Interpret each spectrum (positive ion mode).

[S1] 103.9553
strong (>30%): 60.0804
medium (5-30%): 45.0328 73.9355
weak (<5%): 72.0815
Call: No annotation. It comes off at 70.4 min.

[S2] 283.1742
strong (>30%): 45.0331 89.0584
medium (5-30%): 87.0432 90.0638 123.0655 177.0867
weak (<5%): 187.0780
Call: [M+H]+ of C12H26O7; best candidate, uncertain: Hexaethylene glycol, OCCOCCOCCOCCOCCOCCO. This spectrum alone may not be enough to confirm it. It comes off at 69.6 min.
Annotated peaks: 45.0331: C2H5O+; 87.0432: C4H7O2+; 123.0655: C4H11O4+
Possible structures for C12H26O7 [M+H]+ (probability): Hexaethylene glycol, OCCOCCOCCOCCOCCOCCO (0.60); something else (0.40)

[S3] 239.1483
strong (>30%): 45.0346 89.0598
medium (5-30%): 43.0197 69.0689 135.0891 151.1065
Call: [M+H]+ of C10H22O6; best candidate, uncertain: pentaethylene glycol, OCCOCCOCCOCCOCCO. It comes off at 70.6 min.
Annotated peaks: 45.0346: C2H5O+; 69.0689: C5H9+; 89.0598: C4H9O2+
Possible structures for C10H22O6 [M+H]+ (probability): pentaethylene glycol, OCCOCCOCCOCCOCCO (0.51); something else (0.49)

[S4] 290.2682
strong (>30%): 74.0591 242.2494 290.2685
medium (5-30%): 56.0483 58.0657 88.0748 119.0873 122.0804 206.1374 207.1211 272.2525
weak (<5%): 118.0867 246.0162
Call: Tentatively N,N-bis(2-hydroxyethyl)dodecan-1-amine oxide, CCCCCCCCCCCC[N+]([O-])(CCO)CCO or a related isomer (C16H35NO3, [M+H]+). Likely class: Organonitrogen compounds. It comes off at 69.6 min.
Annotated peaks: 56.0483: C3H6N+; 58.0657: C3H8N+; 74.0591: C3H8NO+; 88.0748: C4H10NO+; 118.0867: C5H12NO2+; 122.0804: C4H12NO3+; 242.2494: C15H32NO+ loss of CH4O2; 290.2685: precursor
Possible structures for C16H35NO3 [M+H]+ (probability): N,N-bis(2-hydroxyethyl)dodecan-1-amine oxide, CCCCCCCCCCCC[N+]([O-])(CCO)CCO (0.30); something else (0.70)

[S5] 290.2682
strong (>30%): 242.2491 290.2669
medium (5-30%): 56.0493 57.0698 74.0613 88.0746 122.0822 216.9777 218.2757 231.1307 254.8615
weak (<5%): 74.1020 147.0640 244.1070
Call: Tentatively N,N-bis(2-hydroxyethyl)dodecan-1-amine oxide, CCCCCCCCCCCC[N+]([O-])(CCO)CCO or a related isomer (C16H35NO3, [M+H]+). Likely class: Organonitrogen compounds. A better scan would help confirm this. It comes off at 70.9 min.
Annotated peaks: 56.0493: C3H6N+; 57.0698: C4H9+; 88.0746: C4H10NO+; 242.2491: C15H32NO+ loss of CH4O2; 290.2669: precursor
Possible structures for C16H35NO3 [M+H]+ (probability): N,N-bis(2-hydroxyethyl)dodecan-1-amine oxide, CCCCCCCCCCCC[N+]([O-])(CCO)CCO (0.57); something else (0.43)

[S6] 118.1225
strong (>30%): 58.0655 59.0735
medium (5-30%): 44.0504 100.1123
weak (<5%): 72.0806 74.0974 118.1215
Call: [M+H]+ of C6H15NO, probably N,N-Diethylethanolamine, CCN(CC)CCO. Likely class: Organonitrogen compounds. It comes off at 70.1 min.
Annotated peaks: 44.0504: C2H6N+ loss of C4H10O; 58.0655: C3H8N+ loss of C3H8O; 72.0806: C4H10N+ loss of C2H6O; 100.1123: C6H14N+ loss of H2O; 118.1215: precursor
Possible structures for C6H15NO [M+H]+ (probability): N,N-Diethylethanolamine, CCN(CC)CCO (0.80); something else (0.20)

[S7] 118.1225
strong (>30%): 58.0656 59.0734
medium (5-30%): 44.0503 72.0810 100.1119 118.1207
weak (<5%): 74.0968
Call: [M+H]+ of C6H15NO, probably N,N-Diethylethanolamine, CCN(CC)CCO. Likely class: Organonitrogen compounds. It comes off at 69.5 min.
Annotated peaks: 44.0503: C2H6N+ loss of C4H10O; 58.0656: C3H8N+ loss of C3H8O; 72.0810: C4H10N+ loss of C2H6O; 74.0968: C4H12N+ loss of C2H4O; 100.1119: C6H14N+ loss of H2O
Possible structures for C6H15NO [M+H]+ (probability): N,N-Diethylethanolamine, CCN(CC)CCO (0.79); something else (0.21)

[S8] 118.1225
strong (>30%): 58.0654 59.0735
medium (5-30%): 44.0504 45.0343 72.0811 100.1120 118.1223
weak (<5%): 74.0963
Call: [M+H]+ of C6H15NO, probably N,N-Diethylethanolamine, CCN(CC)CCO. Likely class: Organonitrogen compounds. It comes off at 71.0 min.
Annotated peaks: 44.0504: C2H6N+ loss of C4H10O; 45.0343: C2H5O+ loss of C4H11N; 58.0654: C3H8N+ loss of C3H8O; 72.0811: C4H10N+ loss of C2H6O; 100.1120: C6H14N+ loss of H2O; 118.1223: precursor
Possible structures for C6H15NO [M+H]+ (probability): N,N-Diethylethanolamine, CCN(CC)CCO (0.80); something else (0.20)

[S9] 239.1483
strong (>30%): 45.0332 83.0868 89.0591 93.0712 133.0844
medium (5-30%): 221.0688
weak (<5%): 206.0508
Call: C10H23O6+; most likely C10H22O6 as [M+H]+. No structure assigned. A better scan would help confirm this. It comes off at 71.1 min.
Annotated peaks: 45.0332: C2H5O+; 89.0591: C4H9O2+
Possible structures for C10H22O6 [M+H]+ (probability): pentaethylene glycol, OCCOCCOCCOCCOCCO (0.46); something else (0.54)

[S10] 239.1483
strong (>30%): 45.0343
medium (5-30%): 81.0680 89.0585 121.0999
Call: [M+H]+ of C10H22O6, probably pentaethylene glycol, OCCOCCOCCOCCOCCO. Likely class: Organooxygen compounds. It comes off at 70.0 min.
Annotated peaks: 45.0343: C2H5O+; 89.0585: C4H9O2+
Possible structures for C10H22O6 [M+H]+ (probability): pentaethylene glycol, OCCOCCOCCOCCOCCO (0.81); something else (0.19)

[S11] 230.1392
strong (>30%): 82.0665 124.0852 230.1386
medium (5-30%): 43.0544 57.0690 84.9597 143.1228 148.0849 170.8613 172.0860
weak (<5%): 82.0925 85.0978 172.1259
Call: The ion is C12H16N5+. A better scan would help confirm this. It comes off at 70.2 min.

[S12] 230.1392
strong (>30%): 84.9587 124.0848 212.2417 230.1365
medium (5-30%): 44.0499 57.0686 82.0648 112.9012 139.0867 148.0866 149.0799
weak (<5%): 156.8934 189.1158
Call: Low-mass fragments fit 82.0648 C5H8N+, 44.0499 C2H6N+. It comes off at 69.5 min.

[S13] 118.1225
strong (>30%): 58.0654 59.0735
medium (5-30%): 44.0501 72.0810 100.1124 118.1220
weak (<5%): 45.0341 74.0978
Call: [M+H]+ of C6H15NO, probably N,N-Diethylethanolamine, CCN(CC)CCO. Likely class: Organonitrogen compounds. It comes off at 71.6 min.
Annotated peaks: 44.0501: C2H6N+ loss of C4H10O; 45.0341: C2H5O+ loss of C4H11N; 58.0654: C3H8N+ loss of C3H8O; 72.0810: C4H10N+ loss of C2H6O; 100.1124: C6H14N+ loss of H2O; 118.1220: precursor
Possible structures for C6H15NO [M+H]+ (probability): N,N-Diethylethanolamine, CCN(CC)CCO (0.85); something else (0.15)

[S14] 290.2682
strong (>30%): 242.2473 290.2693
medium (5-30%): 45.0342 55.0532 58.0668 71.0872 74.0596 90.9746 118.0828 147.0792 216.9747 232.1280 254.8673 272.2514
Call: C16H36NO3+; most likely C16H35NO3 as [M+H]+. No structure assigned. It comes off at 70.2 min.

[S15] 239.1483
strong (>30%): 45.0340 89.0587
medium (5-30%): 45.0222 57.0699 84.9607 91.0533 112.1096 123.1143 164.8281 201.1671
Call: [M+H]+ of C10H22O6; best candidate, uncertain: pentaethylene glycol, OCCOCCOCCOCCOCCO. It comes off at 71.7 min.
Annotated peaks: 45.0340: C2H5O+; 57.0699: C4H9+; 89.0587: C4H9O2+; 91.0533: C7H7+
Possible structures for C10H22O6 [M+H]+ (probability): pentaethylene glycol, OCCOCCOCCOCCOCCO (0.57); something else (0.43)

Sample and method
Organism or sample type: Homo sapiens
Acquired on: 6545 Q-TOF LC/MS
Dose: 15 uL injection
Dataset: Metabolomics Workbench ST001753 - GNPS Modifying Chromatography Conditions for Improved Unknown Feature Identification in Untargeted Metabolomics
